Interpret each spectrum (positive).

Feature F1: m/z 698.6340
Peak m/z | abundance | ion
60.045 | 999 | C2H6NO+
280.263 | 674 | C18H34NO+
262.252 | 643 | C18H32N+
81.070 | 487 | C6H9+
95.085 | 421 | C7H11+
57.034 | 385 | C3H5O+
680.617 | 341 | C42H82NO5+ (H2O lost)
59.050 | 339 | C3H7O+
109.101 | 294 | C8H13+
67.055 | 265 | C5H7+
119.086 | 244 | C9H11+
79.054 | 238 | C6H7+
69.070 | 187 | C5H9+
298.274 | 148 | C18H36NO2+
Call: Tentatively the lipid Cer 42:1;O5 (C42H83NO6, [M+H]+). This scan alone may not settle the call. (p = 0.59). Retention time: 6.1 min.

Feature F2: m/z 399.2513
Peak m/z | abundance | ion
162.998 | 999 | 
199.073 | 792 | C6H16O5P+
57.070 | 679 | C4H9+
101.096 | 291 | C6H13O+
299.162 | 273 | C12H28O6P+
90.977 | 156 | 
55.055 | 147 | C4H7+
83.086 | 139 | C6H11+
98.984 | 135 | H4O4P+
147.013 | 111 | 
104.009 | 84 | 
64.978 | 83 | 
280.718 | 80 | 
73.028 | 78 | C3H5O2+
Call: Tentative composition C18H40O7P+. (p = 0.81). Retention time: 6.6 min.

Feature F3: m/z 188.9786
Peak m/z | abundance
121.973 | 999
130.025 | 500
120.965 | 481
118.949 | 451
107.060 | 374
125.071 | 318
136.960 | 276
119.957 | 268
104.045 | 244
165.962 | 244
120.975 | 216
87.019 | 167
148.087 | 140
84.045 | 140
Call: Reads as inorganic or metal-containing ion. (p = 0.80). Retention time: 6.1 min.

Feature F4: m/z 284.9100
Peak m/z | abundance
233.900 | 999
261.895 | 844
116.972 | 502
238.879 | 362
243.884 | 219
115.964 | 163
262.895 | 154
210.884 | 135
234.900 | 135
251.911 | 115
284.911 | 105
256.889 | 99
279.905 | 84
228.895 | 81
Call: Reads as inorganic or metal-containing ion. (p = 0.80). Retention time: 6.3 min.

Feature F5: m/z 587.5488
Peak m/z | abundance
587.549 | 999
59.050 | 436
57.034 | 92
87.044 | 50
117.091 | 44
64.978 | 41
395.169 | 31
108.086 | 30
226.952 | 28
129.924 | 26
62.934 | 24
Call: Reads as inorganic or metal-containing ion. This scan alone may not settle the call. (p = 0.78). Retention time: 6.7 min.

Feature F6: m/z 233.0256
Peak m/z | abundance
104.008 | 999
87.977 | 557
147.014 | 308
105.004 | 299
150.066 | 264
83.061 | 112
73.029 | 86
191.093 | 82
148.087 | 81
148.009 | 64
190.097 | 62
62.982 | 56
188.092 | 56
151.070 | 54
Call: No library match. No formula scored well. By mass alone: 73.029 C3H5O2+. Retention time: 6.7 min.

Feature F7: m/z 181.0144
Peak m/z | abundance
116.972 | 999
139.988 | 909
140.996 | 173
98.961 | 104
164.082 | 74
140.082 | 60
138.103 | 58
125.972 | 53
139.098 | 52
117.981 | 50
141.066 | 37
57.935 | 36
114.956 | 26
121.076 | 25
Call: Reads as inorganic or metal-containing ion. (p = 0.80). Retention time: 6.5 min.

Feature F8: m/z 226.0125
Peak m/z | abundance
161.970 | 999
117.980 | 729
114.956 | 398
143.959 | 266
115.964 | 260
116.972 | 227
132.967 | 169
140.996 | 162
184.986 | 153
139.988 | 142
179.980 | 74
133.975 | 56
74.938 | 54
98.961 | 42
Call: Reads as inorganic or metal-containing ion. (p = 0.80). Retention time: 6.3 min.

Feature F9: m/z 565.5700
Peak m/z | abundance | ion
310.309 | 999 | C20H40NO+
282.278 | 886 | C18H36NO+
309.327 | 338 | C20H41N2+
281.294 | 318 | C18H37N2+
59.050 | 311 | C3H7O+
299.304 | 258 | C18H39N2O+
311.313 | 224 | 
327.338 | 215 | C20H43N2O+
283.282 | 193 | 
117.091 | 74 | C6H13O2+
87.044 | 69 | C4H7O2+
565.568 | 57 | C36H73N2O2+ (precursor)
57.034 | 55 | C3H5O+
115.075 | 54 | C6H11O2+
Call: [M+H]+ of C36H72N2O2; probably N-[2-(hexadecanoylamino)ethyl]octadecanamide, CCCCCCCCCCCCCCCCCC(=O)NCCNC(=O)CCCCCCCCCCCCCCC or a near isomer. (p = 0.72). Retention time: 6.4 min.
Possible structures for C36H72N2O2 [M+H]+ (probability): N-[2-(hexadecanoylamino)ethyl]octadecanamide, CCCCCCCCCCCCCCCCCC(=O)NCCNC(=O)CCCCCCCCCCCCCCC: 72%; something else: 28%

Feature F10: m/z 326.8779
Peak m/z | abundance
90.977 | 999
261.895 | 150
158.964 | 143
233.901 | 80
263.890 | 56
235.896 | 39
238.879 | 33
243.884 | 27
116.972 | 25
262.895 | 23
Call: Reads as inorganic or metal-containing ion. (p = 0.80). Retention time: 6.5 min.

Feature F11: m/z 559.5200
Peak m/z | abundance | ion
559.518 | 999 | C36H67N2O2+ (precursor)
59.050 | 211 | C3H7O+
233.115 | 56 | 
442.704 | 32 | 
Call: Tentative composition C36H67N2O2+. This scan alone may not settle the call. (p = 0.70). Retention time: 6.4 min.

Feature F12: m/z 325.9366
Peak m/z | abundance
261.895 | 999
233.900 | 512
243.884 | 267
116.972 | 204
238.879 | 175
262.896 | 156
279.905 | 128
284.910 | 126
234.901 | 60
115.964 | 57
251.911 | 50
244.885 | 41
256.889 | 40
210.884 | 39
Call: Reads as inorganic or metal-containing ion. (p = 0.80). Retention time: 6.3 min.

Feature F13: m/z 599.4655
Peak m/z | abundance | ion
411.362 | 999 | C29H47O+
412.366 | 275 | 
81.070 | 126 | C6H9+
95.086 | 45 | C7H11+
89.060 | 35 | 
71.086 | 20 | 
Call: Likely formula C38H62O5 ([M+H]+, ion C38H63O5+). (p = 0.79). Retention time: 6.2 min.
Possible structures for C38H62O5 [M+H]+ (probability): CCC(CCC(C)C1CCC2C3C(=O)C=C4CC(OC(=O)CCCCCCCC(=O)O)CCC4(C)C3CCC12C)C(C)C (in silico): 13%; CCCCCCCCCCCCC=CC12C(=O)OC3(C)OC4(C)OC(=O)C(=CC1CCCCCCCCCCCC)C4C32: 6%; something else: 81%

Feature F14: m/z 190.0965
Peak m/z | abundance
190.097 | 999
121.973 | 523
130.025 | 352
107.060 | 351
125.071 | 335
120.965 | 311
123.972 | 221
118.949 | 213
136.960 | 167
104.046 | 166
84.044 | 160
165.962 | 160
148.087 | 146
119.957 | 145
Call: Likely formula C10H11N3O ([M+H]+, ion C10H12N3O+). Some main peaks are unassigned, so the spectrum may be mixed. Retention time: 6.3 min.

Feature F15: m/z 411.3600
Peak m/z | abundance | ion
411.362 | 999 | C29H47O+ (precursor)
81.070 | 312 | C6H9+
95.086 | 59 | C7H11+
57.070 | 32 | C4H9+
201.242 | 29 | 
109.102 | 29 | C8H13+
107.086 | 28 | C8H11+
85.101 | 27 | C6H13+
68.048 | 24 | 
97.101 | 23 | C7H13+
83.086 | 23 | C6H11+
65.971 | 20 | 
Call: Tentatively Stigmasta-3,5-dien-7-one, CCC(CCC(C)C1CCC2C3C(=O)C=C4C=CCCC4(C)C3CCC12C)C(C)C (C29H46O, [M+H]+). (p = 0.50). Retention time: 6.1 min.
Possible structures for C29H46O [M+H]+ (probability): Stigmasta-3,5-dien-7-one, CCC(CCC(C)C1CCC2C3C(=O)C=C4C=CCCC4(C)C3CCC12C)C(C)C: 50%; Stigmasta-4,6-dien-3-one, CCC(CCC(C)C1CCC2C3C=CC4=CC(=O)CCC4(C)C3CCC12C)C(C)C: 6%; CCC(CCC(C)C1CCC2C3CC(=O)C4=CC=CCC4(C)C3CCC12C)C(C)C: 5%; something else: 39%

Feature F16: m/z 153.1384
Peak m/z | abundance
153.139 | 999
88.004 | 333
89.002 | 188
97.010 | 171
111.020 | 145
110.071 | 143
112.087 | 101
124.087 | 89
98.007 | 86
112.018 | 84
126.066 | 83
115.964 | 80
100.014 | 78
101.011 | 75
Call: Tentative composition C9H17N2+. This scan alone may not settle the call. Retention time: 6.7 min.

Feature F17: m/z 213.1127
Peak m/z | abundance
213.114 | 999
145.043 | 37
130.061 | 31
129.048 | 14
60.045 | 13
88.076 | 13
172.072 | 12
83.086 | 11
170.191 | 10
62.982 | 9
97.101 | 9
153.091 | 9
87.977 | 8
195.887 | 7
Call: Tentative composition C11H17O4+. The call may need more than this one scan. Retention time: 6.7 min.

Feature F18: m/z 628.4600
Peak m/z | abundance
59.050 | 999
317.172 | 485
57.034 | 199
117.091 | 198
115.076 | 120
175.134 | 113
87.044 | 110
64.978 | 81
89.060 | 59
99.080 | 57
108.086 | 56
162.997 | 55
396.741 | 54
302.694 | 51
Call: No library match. No formula scored well. By mass alone: 89.060 C4H9O2+, 87.044 C4H7O2+, 59.050 C3H7O+, 57.034 C3H5O+. Retention time: 6.6 min.

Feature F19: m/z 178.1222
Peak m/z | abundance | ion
178.122 | 999 | C11H16NO+ (precursor)
119.049 | 442 | C8H7O+ (C3H9N lost)
58.066 | 188 | C3H8N+
136.087 | 135 | 
91.054 | 90 | C7H7+ (C4H9NO lost)
137.070 | 76 | 
137.106 | 59 | 
161.070 | 57 | 
126.066 | 53 | 
95.060 | 49 | 
137.082 | 49 | 
120.052 | 46 | 
135.091 | 44 | 
161.107 | 42 | 
Call: Likely formula C11H16NO ([M]+, ion C11H16NO+). This scan alone may not settle the call. (p = 0.79). Retention time: 6.6 min.
Possible structures for C11H16NO [M]+ (probability): trimethyl(phenacyl)azanium, C[N+](C)(C)CC(=O)c1ccccc1: 29%; (3-formylphenyl)methyl-trimethylazanium, C[N+](C)(C)Cc1cccc(C=O)c1: 4%; (2-formylphenyl)methyl-trimethylazanium, C[N+](C)(C)Cc1ccccc1C=O: 3%; something else: 64%

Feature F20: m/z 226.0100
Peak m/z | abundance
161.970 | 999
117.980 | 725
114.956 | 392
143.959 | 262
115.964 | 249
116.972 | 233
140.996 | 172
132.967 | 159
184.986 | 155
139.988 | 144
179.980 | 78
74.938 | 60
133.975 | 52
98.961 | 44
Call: Reads as inorganic or metal-containing ion. (p = 0.80). Retention time: 6.1 min.

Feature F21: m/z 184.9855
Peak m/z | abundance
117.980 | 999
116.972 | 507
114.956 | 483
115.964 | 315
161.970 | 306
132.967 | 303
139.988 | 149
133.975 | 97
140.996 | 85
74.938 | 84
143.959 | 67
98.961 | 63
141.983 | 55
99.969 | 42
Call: Reads as inorganic or metal-containing ion. (p = 0.80). Retention time: 6.1 min.

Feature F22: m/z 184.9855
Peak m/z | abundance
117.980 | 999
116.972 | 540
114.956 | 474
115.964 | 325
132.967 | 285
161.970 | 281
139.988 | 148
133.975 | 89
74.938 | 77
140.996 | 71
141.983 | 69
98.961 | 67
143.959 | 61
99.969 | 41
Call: Reads as inorganic or metal-containing ion. (p = 0.80). Retention time: 6.4 min.

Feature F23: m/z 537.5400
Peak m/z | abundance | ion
282.278 | 999 | C18H36NO+
281.295 | 273 | C18H37N2+
299.305 | 242 | C18H39N2O+
283.283 | 197 | 
537.535 | 40 | C34H69N2O2+ (precursor)
167.056 | 28 | 
64.978 | 27 | 
300.308 | 25 | 
299.062 | 23 | 
Call: [M+H]+ of C34H68N2O2; a weak lead is N-[2-(hexadecanoylamino)ethyl]hexadecanamide, CCCCCCCCCCCCCCCC(=O)NCCNC(=O)CCCCCCCCCCCCCCC or something close to it. (p = 0.68). Retention time: 6.5 min.
Possible structures for C34H68N2O2 [M+H]+ (probability): N-[2-(hexadecanoylamino)ethyl]hexadecanamide, CCCCCCCCCCCCCCCC(=O)NCCNC(=O)CCCCCCCCCCCCCCC: 68%; something else: 32%

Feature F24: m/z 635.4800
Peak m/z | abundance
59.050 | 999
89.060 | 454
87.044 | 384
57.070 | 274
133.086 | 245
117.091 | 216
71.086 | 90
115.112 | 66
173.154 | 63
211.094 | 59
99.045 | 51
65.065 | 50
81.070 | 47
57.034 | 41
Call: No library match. No formula scored well. By mass alone: 89.060 C4H9O2+, 87.044 C4H7O2+, 71.086 C5H11+, 59.050 C3H7O+, 57.070 C4H9+. Commonly read as 89.060 (polyethylene glycol unit), though other structures fit. Retention time: 6.1 min.

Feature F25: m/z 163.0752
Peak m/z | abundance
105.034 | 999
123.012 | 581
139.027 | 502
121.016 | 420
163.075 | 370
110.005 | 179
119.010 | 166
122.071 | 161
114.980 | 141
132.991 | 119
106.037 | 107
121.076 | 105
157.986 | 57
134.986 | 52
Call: The ion is C10H11O2+. Retention time: 6.2 min.

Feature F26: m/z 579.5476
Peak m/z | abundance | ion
282.278 | 999 | C18H36NO+
324.289 | 836 | C20H38NO2+
323.307 | 437 | C20H39N2O+
281.294 | 364 | C18H37N2+
310.311 | 250 | C20H40NO+
579.546 | 227 | C36H71N2O3+ (precursor)
341.318 | 214 | C20H41N2O2+
283.283 | 200 | 
299.304 | 124 | C18H39N2O+
135.117 | 118 | C10H15+
296.259 | 115 | C18H34NO2+
325.294 | 106 | 
81.070 | 91 | C6H9+
59.050 | 88 | C3H7O+
Call: Likely formula C36H70N2O3 ([M+H]+, ion C36H71N2O3+). (p = 0.82). Retention time: 6.3 min.
Possible structures for C36H70N2O3 [M+H]+ (probability): CCCCCCCCCCCCCCCC(=O)NCCN(C(C)=O)C(=O)CCCCCCCCCCCCCCC (in silico): 13%; CCCCCCCCCCCCCCCC(=O)N(CCNC(C)=O)C(=O)CCCCCCCCCCCCCCC (in silico): 3%; something else: 84%

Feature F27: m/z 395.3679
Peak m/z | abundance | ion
395.367 | 999 | C29H47+ (precursor)
81.070 | 606 | C6H9+
145.101 | 592 | C11H13+
159.116 | 483 | C12H15+
133.101 | 466 | C10H13+
57.070 | 434 | C4H9+
195.123 | 415 | 
89.060 | 402 | 
95.085 | 371 | C7H11+
147.117 | 350 | C11H15+
85.101 | 328 | C6H13+
71.086 | 317 | C5H11+
133.086 | 264 | 
107.086 | 255 | C8H11+
Call: Likely formula C29H50O2 ([M+H-2H2O]+, ion C29H47+). (p = 0.82). Retention time: 6.2 min.

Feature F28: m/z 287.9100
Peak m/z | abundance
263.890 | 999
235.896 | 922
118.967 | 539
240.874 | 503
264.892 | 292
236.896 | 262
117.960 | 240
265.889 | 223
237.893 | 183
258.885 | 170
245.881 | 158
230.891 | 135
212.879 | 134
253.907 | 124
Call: Reads as inorganic or metal-containing ion. (p = 0.80). Retention time: 6.3 min.

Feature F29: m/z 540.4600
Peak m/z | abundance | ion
99.044 | 999 | C5H7O2+
211.133 | 853 | C12H19O3+
193.122 | 792 | C12H17O2+
175.112 | 595 | C12H15O+
133.101 | 454 | C10H13+
101.060 | 445 | C5H9O2+
85.065 | 351 | C5H9O+
113.060 | 340 | C6H9O2+
129.055 | 176 | C6H9O3+
147.117 | 157 | C11H15+
55.055 | 147 | C4H7+
151.112 | 130 | C10H15O+
157.101 | 127 | C12H13+
105.070 | 125 | C8H9+
Call: Tentative composition C32H62NO5+. (p = 0.58). Retention time: 6.2 min.

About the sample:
Organism or sample type: Homo sapiens
MS platform: Q Exactive
Time: day 7
Extract: ethanol-water (9:1)
Method: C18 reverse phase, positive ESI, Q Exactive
Material: arm skin swab
Tags: SEED, untargeted metabolomics, fecal
